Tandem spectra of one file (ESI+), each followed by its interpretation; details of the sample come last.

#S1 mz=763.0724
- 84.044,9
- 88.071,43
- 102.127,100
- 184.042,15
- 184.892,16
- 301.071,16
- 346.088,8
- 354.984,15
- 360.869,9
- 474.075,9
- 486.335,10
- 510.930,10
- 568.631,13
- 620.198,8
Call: Formula: undetermined. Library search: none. RT 49.9 min.

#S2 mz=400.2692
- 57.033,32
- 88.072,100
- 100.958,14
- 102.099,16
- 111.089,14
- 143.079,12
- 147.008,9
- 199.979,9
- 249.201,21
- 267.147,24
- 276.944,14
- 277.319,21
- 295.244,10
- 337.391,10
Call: Ion formula probably C21H38NO6+. RT 50.0 min.

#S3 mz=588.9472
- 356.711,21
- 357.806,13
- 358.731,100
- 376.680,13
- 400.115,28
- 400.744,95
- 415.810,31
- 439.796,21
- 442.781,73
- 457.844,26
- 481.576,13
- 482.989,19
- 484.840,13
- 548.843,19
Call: Reads as inorganic or metal-containing ion. Confidence 0.65. RT 50.0 min.

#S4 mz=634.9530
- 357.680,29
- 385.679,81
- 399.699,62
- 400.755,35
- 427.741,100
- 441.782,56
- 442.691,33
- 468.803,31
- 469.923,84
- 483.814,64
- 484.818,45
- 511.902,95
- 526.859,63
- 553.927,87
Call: Reads as inorganic or metal-containing ion. Confidence 0.65. RT 49.9 min.

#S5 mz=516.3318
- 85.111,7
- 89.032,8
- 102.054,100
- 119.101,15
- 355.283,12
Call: Ion formula probably C30H46NO6+. Confidence 0.81. RT 49.9 min.
Annotated peaks: 102.054 = C4H8NO2+ | 355.283 = C21H39O4+

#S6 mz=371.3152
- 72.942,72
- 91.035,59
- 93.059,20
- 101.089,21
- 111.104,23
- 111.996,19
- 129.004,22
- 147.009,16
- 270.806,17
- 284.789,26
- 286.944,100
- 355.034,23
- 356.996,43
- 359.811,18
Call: Formula: undetermined. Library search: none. RT 49.9 min.

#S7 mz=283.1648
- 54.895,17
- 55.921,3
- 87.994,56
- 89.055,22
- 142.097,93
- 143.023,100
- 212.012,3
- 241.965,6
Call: Ion formula probably C14H23N2O4+. A better scan would help confirm this. Confidence 0.72. RT 49.9 min.
Chance of each structure for C7H11NO2 [2M+H]+: 1-morpholin-4-ylprop-2-en-1-one, C=CC(=O)N1CCOCC1: 0.24 | other: 0.76

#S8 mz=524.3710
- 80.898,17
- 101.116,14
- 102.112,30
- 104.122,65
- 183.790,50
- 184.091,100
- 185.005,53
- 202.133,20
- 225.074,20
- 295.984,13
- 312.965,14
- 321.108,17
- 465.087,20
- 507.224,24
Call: Ion formula probably C26H55NO7P+. A better scan would help confirm this. Some main peaks are unassigned, so the spectrum may be mixed. RT 50.0 min.

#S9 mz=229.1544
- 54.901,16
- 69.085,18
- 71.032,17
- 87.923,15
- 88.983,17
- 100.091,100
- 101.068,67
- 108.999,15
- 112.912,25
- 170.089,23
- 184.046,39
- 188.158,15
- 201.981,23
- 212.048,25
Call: Ion formula probably C11H21N2O3+. A better scan would help confirm this. Some main peaks are unassigned, so the spectrum may be mixed. RT 50.0 min.

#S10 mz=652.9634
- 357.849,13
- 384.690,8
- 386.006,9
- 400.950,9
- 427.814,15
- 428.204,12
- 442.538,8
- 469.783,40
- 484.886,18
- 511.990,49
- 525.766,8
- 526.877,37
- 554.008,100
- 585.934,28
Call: Reads as inorganic or metal-containing ion. Confidence 0.65. RT 49.9 min.

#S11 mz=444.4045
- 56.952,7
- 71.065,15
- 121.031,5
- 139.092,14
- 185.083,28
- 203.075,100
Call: Ion formula probably C26H54NO4+. A better scan would help confirm this. Some main peaks are unassigned, so the spectrum may be mixed. RT 50.0 min.

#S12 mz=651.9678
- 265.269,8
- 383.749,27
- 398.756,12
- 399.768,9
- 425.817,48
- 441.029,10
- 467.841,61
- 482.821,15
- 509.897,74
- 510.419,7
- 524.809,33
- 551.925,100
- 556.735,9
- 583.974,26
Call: Reads as inorganic or metal-containing ion. Confidence 0.65. RT 49.9 min.

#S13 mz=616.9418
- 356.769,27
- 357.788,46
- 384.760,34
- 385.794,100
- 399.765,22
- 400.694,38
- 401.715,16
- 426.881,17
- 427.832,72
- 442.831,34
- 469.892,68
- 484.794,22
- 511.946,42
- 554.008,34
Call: Reads as inorganic or metal-containing ion. Confidence 0.65. RT 50.0 min.

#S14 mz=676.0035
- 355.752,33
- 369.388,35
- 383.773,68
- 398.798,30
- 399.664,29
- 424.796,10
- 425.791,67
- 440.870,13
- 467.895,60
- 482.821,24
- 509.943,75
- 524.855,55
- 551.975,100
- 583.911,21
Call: Reads as inorganic or metal-containing ion. Confidence 0.65. RT 49.9 min.

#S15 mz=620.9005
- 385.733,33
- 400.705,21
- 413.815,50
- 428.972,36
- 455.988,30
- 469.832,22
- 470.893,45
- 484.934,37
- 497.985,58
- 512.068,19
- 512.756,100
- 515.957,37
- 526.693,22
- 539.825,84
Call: Reads as inorganic or metal-containing ion. Confidence 0.65. RT 50.0 min.

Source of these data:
Source: Homo sapiens
MS platform: Orbitrap Eclipse
Preparation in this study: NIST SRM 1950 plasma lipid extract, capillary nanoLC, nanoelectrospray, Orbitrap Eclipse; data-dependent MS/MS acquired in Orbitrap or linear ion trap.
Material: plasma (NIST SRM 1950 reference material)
Method: MS/MS in quadrupole linear ion trap
Title: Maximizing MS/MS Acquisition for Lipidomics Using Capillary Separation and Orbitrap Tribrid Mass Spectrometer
Tags: lipidomics, nanoLC, tribrid instrument
